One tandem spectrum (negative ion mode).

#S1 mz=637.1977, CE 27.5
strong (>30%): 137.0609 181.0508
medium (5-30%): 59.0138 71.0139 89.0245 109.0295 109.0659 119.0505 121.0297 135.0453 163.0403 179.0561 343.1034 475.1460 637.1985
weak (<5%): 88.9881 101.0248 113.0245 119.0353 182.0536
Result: Likely formula C26H38O18 ([M-H]-, ion C26H37O18-).
Annotated peaks: 637.1985: C26H37O18- precursor; 475.1460: C20H27O13-; 343.1034: C15H19O9-; 181.0508: C9H9O4-; 179.0561: C6H11O6-; 163.0403: C9H7O3-; 137.0609: C8H9O2-; 135.0453: C8H7O2-; 121.0297: C7H5O2-; 119.0505: C8H7O-; 119.0353: C4H7O4-; 109.0659: C7H9O-; 109.0295: C6H5O2-; 101.0248: C4H5O3-; 89.0245: C3H5O3-; 88.9881: C2HO4-; 71.0139: C3H3O2-; 59.0138: C2H3O2-

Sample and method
Study organism: Ilex latifolia
Instrument: Q Exactive
Project: Reference metabolome of Ilex latifolia, several tissues, redundant spectra removed
